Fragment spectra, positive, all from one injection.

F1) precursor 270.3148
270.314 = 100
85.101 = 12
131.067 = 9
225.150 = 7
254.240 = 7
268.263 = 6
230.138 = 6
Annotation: The ion is C18H40N+. RT 600 s.

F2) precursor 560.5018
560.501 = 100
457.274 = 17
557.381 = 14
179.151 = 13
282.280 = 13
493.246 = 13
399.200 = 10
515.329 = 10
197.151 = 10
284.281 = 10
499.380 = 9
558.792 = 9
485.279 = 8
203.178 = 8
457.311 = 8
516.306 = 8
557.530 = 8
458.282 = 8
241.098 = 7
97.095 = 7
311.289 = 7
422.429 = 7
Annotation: The ion is C36H66NO3+. A better scan would help confirm this. RT 594 s.

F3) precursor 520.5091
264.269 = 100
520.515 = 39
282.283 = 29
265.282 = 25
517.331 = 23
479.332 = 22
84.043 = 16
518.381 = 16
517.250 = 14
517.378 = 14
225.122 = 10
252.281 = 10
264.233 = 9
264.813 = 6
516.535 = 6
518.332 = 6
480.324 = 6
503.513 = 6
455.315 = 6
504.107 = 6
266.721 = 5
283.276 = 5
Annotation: Tentative composition C34H66NO2+. Some main peaks are unassigned, so the spectrum may be mixed. RT 594 s.

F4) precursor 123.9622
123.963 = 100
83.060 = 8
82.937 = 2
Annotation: Reads as inorganic or metal-containing ion. A better scan would help confirm this. Confidence 0.75. RT 621 s.

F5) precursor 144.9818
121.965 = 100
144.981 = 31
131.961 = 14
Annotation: Reads as inorganic or metal-containing ion. Confidence 0.80. RT 619 s.

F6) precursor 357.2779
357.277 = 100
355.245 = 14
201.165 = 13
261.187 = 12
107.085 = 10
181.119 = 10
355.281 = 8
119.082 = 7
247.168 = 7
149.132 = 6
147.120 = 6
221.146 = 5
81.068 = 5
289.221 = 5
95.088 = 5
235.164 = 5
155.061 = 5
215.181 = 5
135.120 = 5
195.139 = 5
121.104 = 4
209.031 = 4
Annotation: The ion is C24H37O2+. RT 616 s.

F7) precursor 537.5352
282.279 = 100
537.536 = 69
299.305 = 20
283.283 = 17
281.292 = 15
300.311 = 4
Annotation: Tentatively N-[2-(hexadecanoylamino)ethyl]hexadecanamide, CCCCCCCCCCCCCCCC(=O)NCCNC(=O)CCCCCCCCCCCCCCC or a related isomer (C34H68N2O2, [M+H]+). Class: Fatty Acyls. Confidence 0.68. RT 628 s.
Fragment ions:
537.536 C34H69N2O2+ (precursor)
299.305 C18H39N2O+
282.279 C18H36NO+
281.292 C18H37N2+
Possible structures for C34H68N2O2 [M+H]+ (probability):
N-[2-(hexadecanoylamino)ethyl]hexadecanamide, CCCCCCCCCCCCCCCC(=O)NCCNC(=O)CCCCCCCCCCCCCCC (68%)
not listed (32%)

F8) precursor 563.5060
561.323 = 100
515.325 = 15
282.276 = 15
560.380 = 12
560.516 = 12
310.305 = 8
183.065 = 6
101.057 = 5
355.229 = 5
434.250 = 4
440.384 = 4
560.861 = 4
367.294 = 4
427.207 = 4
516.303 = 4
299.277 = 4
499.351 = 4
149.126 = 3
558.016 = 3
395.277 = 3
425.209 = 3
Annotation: The ion is C36H67O4+. A better scan would help confirm this. Some main peaks are unassigned, so the spectrum may be mixed. RT 620 s.

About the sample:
Species: Homo sapiens
Instrument: maXis impact HD
Extract: 90% ethanol-water
Method: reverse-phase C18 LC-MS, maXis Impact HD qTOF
Material: stool (fecal swab)
Data set: American Gut Phase 1 - Metabolomics
Repository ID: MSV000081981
